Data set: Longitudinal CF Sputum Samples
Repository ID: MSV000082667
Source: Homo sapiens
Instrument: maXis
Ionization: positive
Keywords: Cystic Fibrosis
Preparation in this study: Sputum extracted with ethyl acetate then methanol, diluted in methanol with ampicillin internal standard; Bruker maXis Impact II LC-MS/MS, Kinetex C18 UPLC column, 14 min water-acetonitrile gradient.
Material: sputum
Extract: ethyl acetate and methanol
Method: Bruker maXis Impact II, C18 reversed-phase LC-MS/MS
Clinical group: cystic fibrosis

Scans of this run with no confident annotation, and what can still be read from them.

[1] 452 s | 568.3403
[184.072,100] [C5H15NO4P+]
[104.103,32]
[507.251,15]
[568.337,14] [precursor]
[146.982,8]
[124.995,8]
[123.039,7]
[181.082,7]
[193.081,6]
[209.076,5]
Result: Probably LPC 22:6, C30H50NO7P, as [M+H]+. Estimated probability 0.72.

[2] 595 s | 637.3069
[581.245,100] [C29H43O8P2+]
[393.087,77] [C15H23O8P2+]
[337.026,64]
[525.183,48] [C25H35O8P2+]
[582.247,36]
[637.306,21] [precursor]
[394.091,14]
[469.115,14] [C21H27O8P2+]
[147.114,11]
[338.028,10]
Result: Ion formula probably C33H51O8P2+. Estimated probability 0.58.
Ranked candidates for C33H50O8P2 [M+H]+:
  44% CC(C)(C)c1ccc(OP2(=O)OCC3(CO2)COP(=O)(Oc2ccc(C(C)(C)C)cc2C(C)(C)C)OC3)c(C(C)(C)C)c1
  56% something else

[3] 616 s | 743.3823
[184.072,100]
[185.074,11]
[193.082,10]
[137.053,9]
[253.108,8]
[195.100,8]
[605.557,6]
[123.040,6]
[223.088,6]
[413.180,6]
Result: No confident formula. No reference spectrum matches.

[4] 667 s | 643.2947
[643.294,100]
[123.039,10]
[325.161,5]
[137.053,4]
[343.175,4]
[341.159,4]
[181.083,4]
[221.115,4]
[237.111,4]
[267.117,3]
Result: Composition C33H50NaO7P2+; not identified further. This ion alone may not settle the call.

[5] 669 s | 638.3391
[509.188,100] [C25H35O7P2+]
[279.115,50]
[453.126,44] [C21H27O7P2+]
[223.051,39]
[510.188,31]
[621.312,31] [C33H51O7P2+]
[565.249,27] [C29H43O7P2+]
[271.207,25] [C19H27O+]
[335.181,23] [C26H23+]
[622.313,20]
Result: Ion C33H54NO7P2+, likely [M+NH4]+ of C33H50O7P2; structure open. Estimated probability 0.80.
Ranked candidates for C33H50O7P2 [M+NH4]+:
  54% CC(C)(C)c1ccc(OP2OCC3(CO2)COP(=O)(Oc2ccc(C(C)(C)C)cc2C(C)(C)C)OC3)c(C(C)(C)C)c1
  46% something else

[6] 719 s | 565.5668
[310.311,100] [C20H40NO+]
[282.281,95] [C18H36NO+]
[123.038,26]
[283.281,23]
[327.337,21] [C20H43N2O+]
[311.315,20]
[299.305,19] [C18H39N2O+]
[281.293,16] [C18H37N2+]
[309.331,15]
[237.111,14]
Result: Ion formula probably C36H73N2O2+. Estimated probability 0.59.
Ranked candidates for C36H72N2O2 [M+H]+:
  36% N-[2-(hexadecanoylamino)ethyl]octadecanamide, CCCCCCCCCCCCCCCCCC(=O)NCCNC(=O)CCCCCCCCCCCCCCC
  5% N-[4-(hexadecanoylamino)butyl]hexadecanamide, CCCCCCCCCCCCCCCC(=O)NCCCCNC(=O)CCCCCCCCCCCCCCC
  59% something else

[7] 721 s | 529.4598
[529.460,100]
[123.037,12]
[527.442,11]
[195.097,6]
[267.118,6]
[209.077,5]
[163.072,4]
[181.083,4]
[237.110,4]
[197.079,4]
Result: Ion formula probably C33H62NaO3+. This ion alone may not settle the call.

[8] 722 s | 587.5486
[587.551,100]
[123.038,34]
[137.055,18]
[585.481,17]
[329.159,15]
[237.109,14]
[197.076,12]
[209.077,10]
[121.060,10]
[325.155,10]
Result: Ion formula probably C36H72N2NaO2+. This ion alone may not settle the call.

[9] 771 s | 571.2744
[123.038,100]
[181.080,78]
[137.055,57] [C3H9N2O4+]
[569.493,54]
[195.098,53] [C6H15N2O5+]
[197.080,52] [C10H13O4+]
[223.094,45] [C12H15O4+]
[313.164,44] [C16H25O6+]
[253.105,38] [C13H17O5+]
[237.109,36]
Result: Ion formula probably C34H39N2O6+. This spectrum alone may not be enough to confirm it. Estimated probability 0.58.
Ranked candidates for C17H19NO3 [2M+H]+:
  30% Piperine, O=C(C=CC=Cc1ccc2c(c1)OCO2)N1CCCCC1
  70% something else

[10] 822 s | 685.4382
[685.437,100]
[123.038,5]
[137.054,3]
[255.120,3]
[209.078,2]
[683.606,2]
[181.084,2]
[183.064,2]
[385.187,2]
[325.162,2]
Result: Ion formula probably C42H63NaO4P+. This ion alone may not settle the call.
